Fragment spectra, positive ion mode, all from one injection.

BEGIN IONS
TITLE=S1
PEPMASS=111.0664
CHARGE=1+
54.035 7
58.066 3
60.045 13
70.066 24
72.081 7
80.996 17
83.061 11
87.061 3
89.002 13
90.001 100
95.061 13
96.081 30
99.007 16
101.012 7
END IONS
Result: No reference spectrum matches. Formula: undetermined. Fragments with one fitting formula: 83.061 C4H7N2+, 72.081 C4H10N+, 60.045 C2H6NO+, 54.035 C3H4N+. Retention time: 860 s.

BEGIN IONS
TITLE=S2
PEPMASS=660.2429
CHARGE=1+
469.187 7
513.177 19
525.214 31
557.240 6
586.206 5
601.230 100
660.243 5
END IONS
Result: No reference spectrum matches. Formula candidates: C34H39NNaO11+ (score 0.11, explains 100%). Retention time: 861 s.

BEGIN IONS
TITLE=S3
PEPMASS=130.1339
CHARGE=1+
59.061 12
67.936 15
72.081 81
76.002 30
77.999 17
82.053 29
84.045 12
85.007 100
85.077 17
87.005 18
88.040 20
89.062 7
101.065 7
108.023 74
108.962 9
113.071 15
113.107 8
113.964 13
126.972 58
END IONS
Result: Ion C6H16N3+, likely [M+H]+ of C6H15N3; structure open. Much of the strong signal is not assigned to this ion. Retention time: 861 s.

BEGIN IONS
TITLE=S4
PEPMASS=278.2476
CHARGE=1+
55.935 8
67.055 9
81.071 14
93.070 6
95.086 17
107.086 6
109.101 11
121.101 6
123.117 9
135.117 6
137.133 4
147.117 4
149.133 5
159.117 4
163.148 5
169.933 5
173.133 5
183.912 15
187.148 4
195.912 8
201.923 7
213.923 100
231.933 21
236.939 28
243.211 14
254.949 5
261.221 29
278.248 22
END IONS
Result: Best ion formula, uncertain: C18H32NO+. Much of the strong signal is not assigned to this ion. Retention time: 863 s.

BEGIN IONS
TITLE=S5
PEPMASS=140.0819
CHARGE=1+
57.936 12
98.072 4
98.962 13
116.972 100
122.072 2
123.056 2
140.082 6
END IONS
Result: Ion C6H10N3O+, likely [M+H]+ of C6H9N3O; structure open. Much of the strong signal is not assigned to this ion. Retention time: 864 s.

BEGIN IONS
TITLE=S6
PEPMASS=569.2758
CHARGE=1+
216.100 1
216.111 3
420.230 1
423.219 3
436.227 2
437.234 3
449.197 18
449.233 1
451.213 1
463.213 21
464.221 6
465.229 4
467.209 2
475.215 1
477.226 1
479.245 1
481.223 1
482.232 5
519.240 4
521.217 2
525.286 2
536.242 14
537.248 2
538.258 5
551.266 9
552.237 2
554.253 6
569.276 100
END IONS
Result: Ion C33H37N4O5+, likely [M+H]+ of C33H36N4O5; structure open. Estimated probability 0.75. Retention time: 865 s.
Peak assignments: 420.230 C25H30N3O3+ loss of C8H7NO2; 449.197 C28H25N4O2+ loss of C5H12O3; 449.233 C28H33O5+ loss of C5H4N4; 451.213 C28H27N4O2+ loss of C5H10O3; 463.213 C29H27N4O2+ loss of C4H10O3; 464.221 C26H30N3O5+ loss of C7H7N; 465.229 C29H29N4O2+ loss of C4H8O3; 467.209 C28H27N4O3+ loss of C5H10O2; 475.215 C30H27N4O2+ loss of C3H10O3; 479.245 C30H31N4O2+ loss of C3H6O3; 481.223 C29H29N4O3+ loss of C4H8O2; 482.232 C29H30N4O3+•; 519.240 C32H31N4O3+ loss of CH6O2; 525.286 C32H37N4O3+ loss of CO2; 536.242 C32H32N4O4+•; 538.258 C32H34N4O4+•; 551.266 C33H35N4O4+ loss of H2O; 554.253 C32H34N4O5+•; 569.276 C33H37N4O5+ (precursor)

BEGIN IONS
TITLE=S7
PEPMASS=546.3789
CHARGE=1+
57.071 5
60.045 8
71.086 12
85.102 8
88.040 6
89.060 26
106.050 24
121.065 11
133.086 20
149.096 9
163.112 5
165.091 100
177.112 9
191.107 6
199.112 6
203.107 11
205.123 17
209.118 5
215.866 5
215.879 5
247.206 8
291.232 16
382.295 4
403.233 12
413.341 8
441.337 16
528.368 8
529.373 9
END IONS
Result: Ion C32H52NO6+, likely [M+H]+ of C32H51NO6; structure open. Class: Prenol lipids. Estimated probability 0.86. Retention time: 865 s.
Peak assignments: 57.071 C4H9+; 60.045 C2H6NO+; 71.086 C5H11+; 85.102 C6H13+; 88.040 C3H6NO2+; 106.050 C3H8NO3+; 121.065 C8H9O+; 149.096 C10H13O+; 163.112 C11H15O+; 165.091 C10H13O2+; 191.107 C12H15O2+; 199.112 C14H15O+; 203.107 C13H15O2+; 205.123 C13H17O2+; 209.118 C12H17O3+; 247.206 C17H27O+; 382.295 C22H40NO4+ loss of C10H12O2; 441.337 C29H45O3+ loss of C3H7NO3

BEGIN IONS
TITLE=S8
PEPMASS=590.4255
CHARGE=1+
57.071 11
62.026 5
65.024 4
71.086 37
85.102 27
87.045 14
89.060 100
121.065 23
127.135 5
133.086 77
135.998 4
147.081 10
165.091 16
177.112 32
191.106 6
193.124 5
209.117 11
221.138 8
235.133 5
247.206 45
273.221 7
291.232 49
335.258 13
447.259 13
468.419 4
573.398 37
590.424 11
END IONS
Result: [M+NH4]+ of C31H56O9; a weak lead is CCCCCCCCCc1ccc(OCCOCCOCCOCCOCCOCCOCCOCCO)cc1 or something close to it. Estimated probability 0.52. Retention time: 867 s.
Peak assignments: 57.071 C4H9+; 65.024 CH5O3+; 71.086 C5H11+; 85.102 C6H13+; 87.045 C4H7O2+; 121.065 C8H9O+; 147.081 C10H11O+; 165.091 C10H13O2+; 193.124 C12H17O2+; 209.117 C12H17O3+; 235.133 C14H19O3+; 247.206 C17H27O+; 273.221 C19H29O+; 291.232 C19H31O2+; 590.424 C31H60NO9+ (precursor)
Candidates for C31H56O9 [M+NH4]+, with the chance of each: CCCCCCCCCc1ccc(OCCOCCOCCOCCOCCOCCOCCOCCO)cc1 (30%); CCCCCCC(C)(C)c1ccc(OCCOCCOCCOCCOCCOCCOCCOCCO)cc1 (20%); none of these (50%)

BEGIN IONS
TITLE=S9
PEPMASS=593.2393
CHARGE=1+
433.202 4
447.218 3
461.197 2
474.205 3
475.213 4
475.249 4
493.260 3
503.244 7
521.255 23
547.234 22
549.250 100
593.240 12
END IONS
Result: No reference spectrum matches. Formula candidates: C33H37O10+ (score 0.41, explains 100%); C34H33N4O6+ (score 0.17, explains 100%). Neutral losses: CH2O2 to 547.234. Retention time: 869 s.

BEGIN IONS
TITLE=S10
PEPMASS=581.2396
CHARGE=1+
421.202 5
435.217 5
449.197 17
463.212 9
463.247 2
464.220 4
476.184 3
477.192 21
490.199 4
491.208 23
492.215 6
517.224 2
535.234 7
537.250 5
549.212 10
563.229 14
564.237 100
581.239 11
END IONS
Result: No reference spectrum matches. Formula candidates: C32H37O10+ (score 0.76, explains 93%); C33H33N4O6+ (score 0.23, explains 92%). Assuming C32H37O10+: main product ions: 563.229 C32H35O9+, 549.212 C31H33O9+, 537.250 C31H37O8+, 535.234 C31H35O8+, 491.208 C29H31O7+, 477.192 C28H29O7+, 463.212 C28H31O6+, 449.197 C27H29O6+, 435.217 C27H31O5+, 421.202 C26H29O5+. Retention time: 869 s.

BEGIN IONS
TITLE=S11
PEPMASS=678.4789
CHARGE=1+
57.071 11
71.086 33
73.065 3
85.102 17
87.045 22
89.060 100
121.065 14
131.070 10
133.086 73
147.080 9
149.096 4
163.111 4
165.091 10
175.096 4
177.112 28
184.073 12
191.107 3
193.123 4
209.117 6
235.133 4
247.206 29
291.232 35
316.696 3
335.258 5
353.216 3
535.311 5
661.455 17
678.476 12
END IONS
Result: [M+NH4]+ of C35H64O11; a weak lead is CCCCCCCCCc1ccc(OCCOCCOCCOCCOCCOCCOCCOCCOCCOCCO)cc1 or something close to it. Estimated probability 0.52. Retention time: 870 s.
Peak assignments: 57.071 C4H9+; 71.086 C5H11+; 85.102 C6H13+; 87.045 C4H7O2+; 89.060 C4H9O2+; 121.065 C8H9O+; 131.070 C6H11O3+; 133.086 C6H13O3+; 147.080 C10H11O+; 149.096 C10H13O+; 165.091 C10H13O2+; 177.112 C8H17O4+; 184.073 C9H12O4+•; 209.117 C12H17O3+; 235.133 C14H19O3+; 247.206 C17H27O+; 291.232 C19H31O2+; 661.455 C35H65O11+ loss of NH3; 678.476 C35H68NO11+ (precursor)
Candidates for C35H64O11 [M+NH4]+, with the chance of each: CCCCCCCCCc1ccc(OCCOCCOCCOCCOCCOCCOCCOCCOCCOCCO)cc1 (9%); CCCCCCC(C)(C)c1ccc(OCCOCCOCCOCCOCCOCCOCCOCCOCCOCCO)cc1 (9%); CC(C)CC(C)CC(C)c1ccc(OCCOCCOCCOCCOCCOCCOCCOCCOCCOCCO)cc1 (6%); none of these (76%)

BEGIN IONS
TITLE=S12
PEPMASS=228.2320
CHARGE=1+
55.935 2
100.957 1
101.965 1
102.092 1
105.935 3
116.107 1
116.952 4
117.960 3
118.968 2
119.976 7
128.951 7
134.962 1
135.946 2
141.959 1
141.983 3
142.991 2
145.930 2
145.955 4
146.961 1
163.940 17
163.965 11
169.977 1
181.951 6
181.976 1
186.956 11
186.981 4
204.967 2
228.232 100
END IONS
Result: Best ion formula, uncertain: C14H30NO+. Retention time: 871 s.

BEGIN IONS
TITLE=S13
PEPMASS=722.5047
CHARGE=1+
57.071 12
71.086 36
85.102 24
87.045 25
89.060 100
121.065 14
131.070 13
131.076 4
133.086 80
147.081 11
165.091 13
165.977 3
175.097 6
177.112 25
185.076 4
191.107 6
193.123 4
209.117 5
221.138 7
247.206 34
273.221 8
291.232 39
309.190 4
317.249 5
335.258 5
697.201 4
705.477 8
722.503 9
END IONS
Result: [M+NH4]+ of C37H68O12; a weak lead is CCCCCCCCCc1ccc(OCCOCCOCCOCCOCCOCCOCCOCCOCCOCCOCCO)cc1 or something close to it. Estimated probability 0.52. Retention time: 872 s.
Peak assignments: 57.071 C4H9+; 71.086 C5H11+; 85.102 C6H13+; 87.045 C4H7O2+; 89.060 C4H9O2+; 121.065 C8H9O+; 131.070 C6H11O3+; 133.086 C6H13O3+; 147.081 C10H11O+; 165.091 C10H13O2+; 175.097 C8H15O4+; 177.112 C8H17O4+; 191.107 C12H15O2+; 221.138 C10H21O5+; 247.206 C17H27O+; 273.221 C19H29O+; 291.232 C19H31O2+; 317.249 C21H33O2+; 335.258 C21H35O3+; 722.503 C37H72NO12+ (precursor)
Candidates for C37H68O12 [M+NH4]+, with the chance of each: CCCCCCCCCc1ccc(OCCOCCOCCOCCOCCOCCOCCOCCOCCOCCOCCO)cc1 (37%); CCCCCCC(C)(C)c1ccc(OCCOCCOCCOCCOCCOCCOCCOCCOCCOCCOCCO)cc1 (11%); CCC(C)CCC(CC)c1ccc(OCCOCCOCCOCCOCCOCCOCCOCCOCCOCCOCCO)cc1 (6%); none of these (46%)

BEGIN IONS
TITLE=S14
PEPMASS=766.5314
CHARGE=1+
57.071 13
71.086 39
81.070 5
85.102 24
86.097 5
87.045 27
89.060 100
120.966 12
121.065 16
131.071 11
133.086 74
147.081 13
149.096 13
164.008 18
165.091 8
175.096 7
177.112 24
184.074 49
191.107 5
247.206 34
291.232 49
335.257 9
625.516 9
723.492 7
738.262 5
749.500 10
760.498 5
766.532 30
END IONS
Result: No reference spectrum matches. Formula: undetermined. Fragments with one fitting formula: 149.096 C10H13O+, 133.086 C6H13O3+, 131.071 C6H11O3+, 121.065 C8H9O+, 89.060 C4H9O2+, 87.045 C4H7O2+, 86.097 C5H12N+, 85.102 C6H13+, 71.086 C5H11+, 57.071 C4H9+. Possible markers: 133.086 (polyethylene glycol unit), 89.060 (polyethylene glycol unit). Retention time: 873 s.

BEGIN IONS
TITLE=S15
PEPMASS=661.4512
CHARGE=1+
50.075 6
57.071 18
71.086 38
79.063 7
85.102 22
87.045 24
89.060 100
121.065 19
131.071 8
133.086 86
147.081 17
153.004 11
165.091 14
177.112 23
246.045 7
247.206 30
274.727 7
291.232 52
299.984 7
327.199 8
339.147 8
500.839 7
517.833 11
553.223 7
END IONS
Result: [M+H]+ of C35H64O11; a weak lead is CCCCCCCCCc1ccc(OCCOCCOCCOCCOCCOCCOCCOCCOCCOCCO)cc1 or something close to it. Class: Phenol ethers. Estimated probability 0.52. Retention time: 873 s.
Peak assignments: 57.071 C4H9+; 71.086 C5H11+; 85.102 C6H13+; 87.045 C4H7O2+; 89.060 C4H9O2+; 121.065 C8H9O+; 131.071 C6H11O3+; 133.086 C6H13O3+; 147.081 C10H11O+; 153.004 C3H5O7+; 165.091 C10H13O2+; 177.112 C8H17O4+; 247.206 C17H27O+; 291.232 C19H31O2+
Candidates for C35H64O11 [M+H]+, with the chance of each: CCCCCCCCCc1ccc(OCCOCCOCCOCCOCCOCCOCCOCCOCCOCCO)cc1 (33%); CC(C)CC(C)CC(C)c1ccc(OCCOCCOCCOCCOCCOCCOCCOCCOCCOCCO)cc1 (8%); CC(C)C(C)CC(C)(C)c1ccc(OCCOCCOCCOCCOCCOCCOCCOCCOCCOCCO)cc1 (6%); CCCCCCC(C)(C)c1ccc(OCCOCCOCCOCCOCCOCCOCCOCCOCCOCCO)cc1 (4%); CCCCCCCCCc1ccccc1OCCOCCOCCOCCOCCOCCOCCOCCOCCOCCO (3%); none of these (46%)

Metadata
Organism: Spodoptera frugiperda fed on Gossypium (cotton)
MS platform: Q Exactive
Preparation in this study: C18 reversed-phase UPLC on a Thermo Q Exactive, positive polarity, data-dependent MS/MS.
Material: larval midgut content
Method: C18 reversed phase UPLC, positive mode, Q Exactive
Title: Massive Cotton pos gutcontent faeces
